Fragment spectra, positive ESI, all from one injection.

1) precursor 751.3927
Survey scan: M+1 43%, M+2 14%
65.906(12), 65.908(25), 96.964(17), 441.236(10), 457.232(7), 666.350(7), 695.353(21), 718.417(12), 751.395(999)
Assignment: Best ion formula, uncertain: C40H60KN2O9+. Another ion of the same compound would help confirm this. Retention time: 2.9 min. CE 27.5.

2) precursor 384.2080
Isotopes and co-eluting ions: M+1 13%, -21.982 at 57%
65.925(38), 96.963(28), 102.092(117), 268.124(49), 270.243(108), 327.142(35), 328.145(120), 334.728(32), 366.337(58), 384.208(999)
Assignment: Ion formula C18H32NaO7+; adduct and structure open. What was isolated is the M+1 isotope of that ion. Retention time: 2.9 min. CE 27.5.

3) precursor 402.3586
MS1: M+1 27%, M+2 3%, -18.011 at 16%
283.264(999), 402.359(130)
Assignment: Best ion formula, uncertain: C23H48NO4+. This scan alone may not settle the call. Confidence 0.88. Retention time: 3.0 min. CE 27.5.
Peak assignments: 283.264 C18H35O2+; 402.359 C23H48NO4+ precursor

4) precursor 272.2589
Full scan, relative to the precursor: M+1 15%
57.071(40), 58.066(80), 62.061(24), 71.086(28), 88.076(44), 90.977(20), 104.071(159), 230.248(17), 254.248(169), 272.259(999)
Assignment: [M+H]+ of C16H33NO2; probably 2-(Dodecyldimethylammonio)acetate, CCCCCCCCCCCC[N+](C)(C)CC(=O)[O-] or a near isomer. Confidence 0.70. Retention time: 3.0 min. CE 27.5.
Peak assignments: 57.071 C4H9+; 58.066 C3H8N+; 62.061 C2H8NO+; 71.086 C5H11+; 88.076 C4H10NO+; 104.071 C4H10NO2+; 230.248 C14H32NO+ loss of C2H2O; 254.248 C16H32NO+ loss of H2O; 272.259 C16H34NO2+ precursor
Possible structures for C16H33NO2 [M+H]+ (probability): 70% 2-(Dodecyldimethylammonio)acetate, CCCCCCCCCCCC[N+](C)(C)CC(=O)[O-]; 30% none of these

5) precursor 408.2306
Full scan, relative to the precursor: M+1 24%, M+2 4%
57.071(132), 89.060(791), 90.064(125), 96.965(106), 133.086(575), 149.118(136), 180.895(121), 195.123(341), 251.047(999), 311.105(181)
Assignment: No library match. No formula scored well. By mass alone: 149.118 C7H17O3+, 133.086 C6H13O3+, 89.060 C4H9O2+. Possible markers: 133.086 (polyethylene glycol unit), 89.060 (polyethylene glycol unit). Retention time: 3.0 min. CE 27.5.

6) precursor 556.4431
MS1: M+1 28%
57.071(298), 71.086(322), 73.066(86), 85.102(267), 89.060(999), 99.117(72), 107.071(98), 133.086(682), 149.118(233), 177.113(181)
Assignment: [M+NH4]+ of C28H58O9; probably Octaethylene glycol monododecyl ether, CCCCCCCCCCCCOCCOCCOCCOCCOCCOCCOCCOCCO or a near isomer. Confidence 0.73. Retention time: 3.0 min. CE 27.5.
Peak assignments: 57.071 C4H9+; 71.086 C5H11+; 73.066 C4H9O+; 85.102 C6H13+; 89.060 C4H9O2+; 99.117 C7H15+; 107.071 C4H11O3+; 133.086 C6H13O3+; 149.118 C7H17O3+; 177.113 C8H17O4+
Possible structures for C28H58O9 [M+NH4]+ (probability): 73% Octaethylene glycol monododecyl ether, CCCCCCCCCCCCOCCOCCOCCOCCOCCOCCOCCOCCO; 27% none of these

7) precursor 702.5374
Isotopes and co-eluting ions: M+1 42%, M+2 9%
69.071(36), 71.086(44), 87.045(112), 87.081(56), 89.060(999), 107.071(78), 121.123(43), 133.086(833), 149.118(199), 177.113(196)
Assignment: Best ion formula, uncertain: C35H76NO12+. Confidence 0.58. Retention time: 3.0 min. CE 27.5.
Peak assignments: 71.086 C5H11+; 87.045 C4H7O2+; 87.081 C5H11O+; 89.060 C4H9O2+; 107.071 C4H11O3+; 133.086 C6H13O3+; 149.118 C7H17O3+; 177.113 C8H17O4+
Possible structures for C35H72O12 [M+NH4]+ (probability): 41% CCCCCCCCCCCCCOCCOCCOCCOCCOCCOCCOCCOCCOCCOCCOCCO; 59% none of these

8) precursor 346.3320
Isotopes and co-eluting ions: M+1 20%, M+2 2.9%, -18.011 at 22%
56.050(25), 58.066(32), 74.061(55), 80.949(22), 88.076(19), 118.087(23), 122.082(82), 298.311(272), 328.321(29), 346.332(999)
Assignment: [M+H]+ of C20H43NO3; a weak lead is N,N-bis(2-hydroxyethyl)hexadecan-1-amine oxide, CCCCCCCCCCCCCCCC[N+]([O-])(CCO)CCO or something close to it. Confidence 0.60. Retention time: 3.0 min. CE 27.5.
Peak assignments: 56.050 C3H6N+; 58.066 C3H8N+; 74.061 C3H8NO+; 88.076 C4H10NO+; 118.087 C5H12NO2+; 122.082 C4H12NO3+; 298.311 C19H40NO+ loss of CH4O2; 328.321 C20H42NO2+ loss of H2O; 346.332 C20H44NO3+ precursor
Possible structures for C20H43NO3 [M+H]+ (probability): 60% N,N-bis(2-hydroxyethyl)hexadecan-1-amine oxide, CCCCCCCCCCCCCCCC[N+]([O-])(CCO)CCO; 40% none of these

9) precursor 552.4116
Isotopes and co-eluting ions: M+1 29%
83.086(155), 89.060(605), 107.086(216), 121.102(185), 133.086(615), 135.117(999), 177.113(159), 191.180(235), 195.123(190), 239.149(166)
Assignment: Best ion formula, uncertain: C28H58NO9+. Confidence 0.64. Retention time: 3.0 min. CE 27.5.
Peak assignments: 83.086 C6H11+; 89.060 C4H9O2+; 107.086 C8H11+; 121.102 C9H13+; 133.086 C6H13O3+; 135.117 C10H15+; 177.113 C8H17O4+; 191.180 C14H23+; 195.123 C8H19O5+; 239.149 C10H23O6+

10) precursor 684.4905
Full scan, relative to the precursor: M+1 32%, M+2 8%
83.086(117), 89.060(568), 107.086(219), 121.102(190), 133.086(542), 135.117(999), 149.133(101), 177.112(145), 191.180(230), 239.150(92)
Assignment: Ion C34H70NO12+, likely [M+NH4]+ of C34H66O12; structure open. Confidence 0.70. Retention time: 3.0 min. CE 27.5.
Peak assignments: 83.086 C6H11+; 89.060 C4H9O2+; 107.086 C8H11+; 121.102 C9H13+; 133.086 C6H13O3+; 135.117 C10H15+; 149.133 C11H17+; 177.112 C8H17O4+; 191.180 C14H23+; 239.150 C10H23O6+
Possible structures for C34H66O12 [M+NH4]+ (probability): 35% CC(C)CC(C)(C#CC(C)(CC(C)C)OCCOCCOCCOCCOCCO)OCCOCCOCCOCCOCCO; 65% none of these

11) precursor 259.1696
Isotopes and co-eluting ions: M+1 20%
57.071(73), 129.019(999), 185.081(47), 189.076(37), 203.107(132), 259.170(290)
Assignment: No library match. No formula scored well. Neutral losses: C4H8 to 203.107. Retention time: 3.0 min. CE 27.5.

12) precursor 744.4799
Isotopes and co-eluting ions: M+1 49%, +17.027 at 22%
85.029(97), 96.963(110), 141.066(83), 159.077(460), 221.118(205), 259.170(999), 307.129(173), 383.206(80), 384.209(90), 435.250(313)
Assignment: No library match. Tentative formulas, best first: C39H67N3NaO9+ (score 0.34, explains 92%). By mass alone: 159.077 C6H11N2O3+, 141.066 C6H9N2O2+, 85.029 C4H5O2+. Retention time: 3.0 min. CE 27.5.

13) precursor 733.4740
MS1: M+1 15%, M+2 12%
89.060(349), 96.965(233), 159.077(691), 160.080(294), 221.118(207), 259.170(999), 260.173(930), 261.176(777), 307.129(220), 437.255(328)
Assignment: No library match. No formula scored well. By mass alone: 159.077 C6H11N2O3+, 89.060 C4H9O2+. Possible markers: 89.060 (polyethylene glycol unit). Retention time: 3.0 min. CE 27.5.

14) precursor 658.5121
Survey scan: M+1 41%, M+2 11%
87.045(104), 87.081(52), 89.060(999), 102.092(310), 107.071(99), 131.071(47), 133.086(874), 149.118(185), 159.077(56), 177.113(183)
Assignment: Best ion formula, uncertain: C33H72NO11+. Class: Organooxygen compounds. Confidence 0.79. Retention time: 3.0 min. CE 27.5.
Peak assignments: 87.045 C4H7O2+; 87.081 C5H11O+; 89.060 C4H9O2+; 107.071 C4H11O3+; 131.071 C6H11O3+; 133.086 C6H13O3+; 149.118 C7H17O3+; 177.113 C8H17O4+

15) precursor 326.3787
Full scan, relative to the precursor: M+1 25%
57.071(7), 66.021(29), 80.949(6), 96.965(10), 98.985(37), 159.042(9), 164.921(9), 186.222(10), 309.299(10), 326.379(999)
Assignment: Best ion formula, uncertain: C22H48N+. Retention time: 3.0 min. CE 27.5.

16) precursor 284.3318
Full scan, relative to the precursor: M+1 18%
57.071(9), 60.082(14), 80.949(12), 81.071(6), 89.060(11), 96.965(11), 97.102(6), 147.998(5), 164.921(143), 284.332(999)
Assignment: Best ion formula, uncertain: C19H42N+. The call may need more than this one scan. Retention time: 3.0 min. CE 27.5.

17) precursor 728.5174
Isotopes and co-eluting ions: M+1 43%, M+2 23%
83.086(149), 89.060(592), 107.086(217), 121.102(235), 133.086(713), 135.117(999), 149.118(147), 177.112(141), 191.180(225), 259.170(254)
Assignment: Best ion formula, uncertain: C36H74NO13+. The call may need more than this one scan. Confidence 0.81. Retention time: 3.1 min. CE 27.5.
Peak assignments: 83.086 C6H11+; 89.060 C4H9O2+; 107.086 C8H11+; 121.102 C9H13+; 133.086 C6H13O3+; 135.117 C10H15+; 149.118 C7H17O3+; 177.112 C8H17O4+; 191.180 C14H23+; 259.170 C17H23O2+
Possible structures for C36H70O13 [M+NH4]+ (probability): 12% CCCCCCCCCC(=O)OCCOCCOCCOCCOCCOCCOCCOCCOCCOCCOC(=O)CCCCC; 8% CCCCC(CC)C(=O)OCCOCCOCCOCCOCCOCCOCCOCCOCCOCCOC(=O)C(CC)CCCC; 4% CCCCCCCC(=O)OCCOCCOCCOCCOCCOCCOCCOCCOCCOCCOC(=O)C(CC)CCCC; 76% none of these

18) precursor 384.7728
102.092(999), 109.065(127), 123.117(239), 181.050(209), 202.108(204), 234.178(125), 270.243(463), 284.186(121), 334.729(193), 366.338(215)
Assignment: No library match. No formula scored well. By mass alone: 123.117 C9H15+, 109.065 C7H9O+, 102.092 C5H12NO+. The spectrum may be mixed. Retention time: 3.1 min. CE 27.5.

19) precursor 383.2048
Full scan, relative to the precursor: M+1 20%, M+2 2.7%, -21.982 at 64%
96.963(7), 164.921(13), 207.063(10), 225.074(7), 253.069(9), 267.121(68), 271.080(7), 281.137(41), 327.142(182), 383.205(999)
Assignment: [M+Na]+ of C18H32O7, probably Tributyl citrate, CCCCOC(=O)CC(O)(CC(=O)OCCCC)C(=O)OCCCC. Confidence 0.89. Retention time: 3.1 min. CE 27.5.
Peak assignments: 207.063 C9H12NaO4+; 253.069 C10H14NaO6+; 267.121 C12H20NaO5+; 281.137 C13H22NaO5+; 327.142 C14H24NaO7+ loss of C4H8; 383.205 C18H32NaO7+ precursor
Possible structures for C18H32O7 [M+Na]+ (probability): 89% Tributyl citrate, CCCCOC(=O)CC(O)(CC(=O)OCCCC)C(=O)OCCCC; 6% tris(2-methylpropyl) 2-hydroxypropane-1,2,3-tricarboxylate, CC(C)COC(=O)CC(O)(CC(=O)OCC(C)C)C(=O)OCC(C)C; 5% none of these

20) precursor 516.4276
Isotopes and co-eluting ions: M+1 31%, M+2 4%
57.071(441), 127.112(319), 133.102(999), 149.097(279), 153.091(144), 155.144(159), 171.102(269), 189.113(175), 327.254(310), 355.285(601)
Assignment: Best ion formula, uncertain: C29H58NO6+. Retention time: 3.1 min. CE 27.5.
Peak assignments: 57.071 C4H9+; 127.112 C8H15O+; 133.102 C10H13+; 149.097 C10H13O+; 153.091 C9H13O2+; 155.144 C10H19O+; 171.102 C9H15O3+; 189.113 C9H17O4+; 327.254 C19H35O4+; 355.285 C21H39O4+

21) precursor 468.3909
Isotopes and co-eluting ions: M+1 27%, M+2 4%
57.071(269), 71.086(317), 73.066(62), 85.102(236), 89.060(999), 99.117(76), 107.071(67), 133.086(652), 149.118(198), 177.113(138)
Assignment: [M+NH4]+ of C24H50O7; a weak lead is Hexaethylene glycol monododecyl ether, CCCCCCCCCCCCOCCOCCOCCOCCOCCOCCO or something close to it. Class: Organooxygen compounds. Confidence 0.56. Retention time: 3.1 min. CE 27.5.
Peak assignments: 57.071 C4H9+; 71.086 C5H11+; 73.066 C4H9O+; 85.102 C6H13+; 99.117 C7H15+; 107.071 C4H11O3+; 149.118 C7H17O3+
Possible structures for C24H50O7 [M+NH4]+ (probability): 56% Hexaethylene glycol monododecyl ether, CCCCCCCCCCCCOCCOCCOCCOCCOCCOCCO; 44% none of these

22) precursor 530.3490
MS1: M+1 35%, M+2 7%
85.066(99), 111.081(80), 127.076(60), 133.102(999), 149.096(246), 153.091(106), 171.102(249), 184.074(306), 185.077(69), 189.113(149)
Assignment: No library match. Tentative formulas, best first: C31H48NO6+ (score 0.90, explains 87%). If C31H48NO6+: assigned ions: 189.113 C9H17O4+, 171.102 C9H15O3+, 153.091 C9H13O2+, 149.096 C10H13O+, 133.102 C10H13+, 127.076 C7H11O2+, 111.081 C7H11O+, 85.066 C5H9O+. Retention time: 3.1 min. CE 27.5.

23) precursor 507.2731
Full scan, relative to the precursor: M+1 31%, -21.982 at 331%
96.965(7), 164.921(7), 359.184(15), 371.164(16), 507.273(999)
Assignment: Ion formula C29H40NaO6+; adduct and structure open. Another ion of the same compound would help confirm this. Retention time: 3.1 min. CE 27.5.

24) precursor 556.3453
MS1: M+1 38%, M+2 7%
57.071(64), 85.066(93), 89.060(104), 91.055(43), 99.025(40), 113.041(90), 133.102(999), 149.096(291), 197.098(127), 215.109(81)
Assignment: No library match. No formula scored well. By mass alone: 149.096 C10H13O+, 133.102 C10H13+, 89.060 C4H9O2+, 85.066 C5H9O+. Retention time: 3.1 min. CE 27.5.

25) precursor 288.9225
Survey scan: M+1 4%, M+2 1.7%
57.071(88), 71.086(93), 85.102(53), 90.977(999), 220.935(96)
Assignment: Likely inorganic or metal-containing ion. Confidence 0.80. Retention time: 3.1 min. CE 27.5.

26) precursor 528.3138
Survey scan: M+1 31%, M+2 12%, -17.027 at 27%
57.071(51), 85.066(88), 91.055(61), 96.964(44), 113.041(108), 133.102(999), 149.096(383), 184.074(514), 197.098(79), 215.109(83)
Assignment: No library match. No formula scored well. By mass alone: 149.096 C10H13O+, 133.102 C10H13+, 91.055 C7H7+, 85.066 C5H9O+. Retention time: 3.2 min. CE 27.5.

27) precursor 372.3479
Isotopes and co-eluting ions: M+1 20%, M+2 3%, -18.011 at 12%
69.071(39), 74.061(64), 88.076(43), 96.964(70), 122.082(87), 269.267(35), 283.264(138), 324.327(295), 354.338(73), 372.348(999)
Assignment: Ion C22H46NO3+, likely [M+H]+ of C22H45NO3; structure open. Class: Fatty Acyls. This scan alone may not settle the call. Confidence 0.92. Retention time: 3.2 min. CE 27.5.
Peak assignments: 69.071 C5H9+; 74.061 C3H8NO+; 88.076 C4H10NO+; 122.082 C4H12NO3+; 283.264 C18H35O2+ loss of C4H11NO; 324.327 C21H42NO+ loss of CH4O2; 354.338 C22H44NO2+ loss of H2O; 372.348 C22H46NO3+ precursor
Possible structures for C22H45NO3 [M+H]+ (probability): 30% N,N-bis(2-hydroxypropyl)hexadecanamide, CCCCCCCCCCCCCCCC(=O)N(CC(C)O)CC(C)O; 70% none of these

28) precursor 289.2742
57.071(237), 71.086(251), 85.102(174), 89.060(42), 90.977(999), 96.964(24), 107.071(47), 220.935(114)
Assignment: Ion C17H37O3+, likely [M+H]+ of C17H36O3; structure open. Some main peaks are unassigned, so the spectrum may be mixed. The spectrum may be mixed. Retention time: 3.2 min. CE 27.5.

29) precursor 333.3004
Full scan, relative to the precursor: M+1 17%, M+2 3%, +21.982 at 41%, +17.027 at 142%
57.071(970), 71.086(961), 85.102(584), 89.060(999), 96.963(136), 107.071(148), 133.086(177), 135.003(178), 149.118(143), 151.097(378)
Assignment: [M+H]+ of C19H40O4; a weak lead is 2-[2-(2-tridecoxyethoxy)ethoxy]ethanol, CCCCCCCCCCCCCOCCOCCOCCO or something close to it. Class: Organooxygen compounds. Confidence 0.51. Retention time: 3.2 min. CE 27.5.
Peak assignments: 57.071 C4H9+; 71.086 C5H11+; 85.102 C6H13+; 107.071 C4H11O3+; 149.118 C7H17O3+; 151.097 C6H15O4+
Possible structures for C19H40O4 [M+H]+ (probability): 38% 2-[2-(2-tridecoxyethoxy)ethoxy]ethanol, CCCCCCCCCCCCCOCCOCCOCCO; 4% 2-[2-[2-(11-methyldodecoxy)ethoxy]ethoxy]ethanol, CC(C)CCCCCCCCCCOCCOCCOCCO; 58% none of these

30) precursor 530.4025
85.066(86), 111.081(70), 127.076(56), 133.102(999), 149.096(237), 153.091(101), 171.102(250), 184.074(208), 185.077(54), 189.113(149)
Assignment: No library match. No formula scored well. By mass alone: 171.102 C9H15O3+, 149.096 C10H13O+, 133.102 C10H13+, 127.076 C7H11O2+, 111.081 C7H11O+, 85.066 C5H9O+. The spectrum may be mixed. Retention time: 3.2 min. CE 27.5.

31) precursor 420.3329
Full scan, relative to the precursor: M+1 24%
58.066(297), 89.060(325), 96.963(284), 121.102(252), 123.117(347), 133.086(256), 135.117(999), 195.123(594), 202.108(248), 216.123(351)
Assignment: Ion formula C22H46NO6+; adduct and structure open. This scan alone may not settle the call. Confidence 0.95. Retention time: 3.2 min. CE 27.5.
Peak assignments: 121.102 C9H13+; 123.117 C9H15+; 135.117 C10H15+; 195.123 C8H19O5+; 202.108 C9H16NO4+; 216.123 C10H18NO4+

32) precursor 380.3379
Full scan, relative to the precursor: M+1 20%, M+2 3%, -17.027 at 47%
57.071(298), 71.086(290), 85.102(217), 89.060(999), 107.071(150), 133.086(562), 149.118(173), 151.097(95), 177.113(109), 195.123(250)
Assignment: [M+NH4]+ of C20H42O5; probably 3,6,9,12-Tetraoxatetracosan-1-ol, CCCCCCCCCCCCOCCOCCOCCOCCO or a near isomer. Class: Organooxygen compounds. Confidence 0.79. Retention time: 3.3 min. CE 27.5.
Peak assignments: 57.071 C4H9+; 71.086 C5H11+; 85.102 C6H13+; 107.071 C4H11O3+; 149.118 C7H17O3+; 151.097 C6H15O4+; 195.123 C8H19O5+
Possible structures for C20H42O5 [M+NH4]+ (probability): 79% 3,6,9,12-Tetraoxatetracosan-1-ol, CCCCCCCCCCCCOCCOCCOCCOCCO; 5% 2-[2-[2-[2-(5-methylundecoxy)ethoxy]ethoxy]ethoxy]ethanol, CCCCCCC(C)CCCCOCCOCCOCCOCCO; 16% none of these

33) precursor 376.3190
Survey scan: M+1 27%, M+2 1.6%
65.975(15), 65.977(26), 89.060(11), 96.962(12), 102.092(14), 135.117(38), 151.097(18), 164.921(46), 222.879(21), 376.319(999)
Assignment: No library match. No formula scored well. By mass alone: 135.117 C10H15+, 102.092 C5H12NO+, 89.060 C4H9O2+. Possible markers: 89.060 (polyethylene glycol unit). Retention time: 3.3 min. CE 27.5.

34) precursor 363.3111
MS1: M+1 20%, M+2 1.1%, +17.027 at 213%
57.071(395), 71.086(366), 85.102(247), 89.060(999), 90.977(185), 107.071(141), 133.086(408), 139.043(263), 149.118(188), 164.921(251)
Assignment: [M+H]+ of C20H42O5; a weak lead is 3,6,9,12-Tetraoxatetracosan-1-ol, CCCCCCCCCCCCOCCOCCOCCOCCO or something close to it. Confidence 0.57. Retention time: 3.3 min. CE 27.5.
Peak assignments: 57.071 C4H9+; 71.086 C5H11+; 85.102 C6H13+; 107.071 C4H11O3+; 149.118 C7H17O3+
Possible structures for C20H42O5 [M+H]+ (probability): 57% 3,6,9,12-Tetraoxatetracosan-1-ol, CCCCCCCCCCCCOCCOCCOCCOCCO; 4% 2-[2-[2-[2-(3-methylundecoxy)ethoxy]ethoxy]ethoxy]ethanol, CCCCCCCCC(C)CCOCCOCCOCCOCCO; 3% 2-[2-[2-[2-(5-methylundecoxy)ethoxy]ethoxy]ethoxy]ethanol, CCCCCCC(C)CCCCOCCOCCOCCOCCO; 36% none of these

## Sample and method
Species: Homo sapiens
MS platform: Thermo Q Exactive Orbitrap
Preparation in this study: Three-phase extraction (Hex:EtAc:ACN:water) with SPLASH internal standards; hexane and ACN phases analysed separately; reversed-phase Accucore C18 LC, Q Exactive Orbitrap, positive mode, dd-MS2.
Extract: acetonitrile phase (polar lipids)
Material: adipose tissue
Clinical group: healthy
Sample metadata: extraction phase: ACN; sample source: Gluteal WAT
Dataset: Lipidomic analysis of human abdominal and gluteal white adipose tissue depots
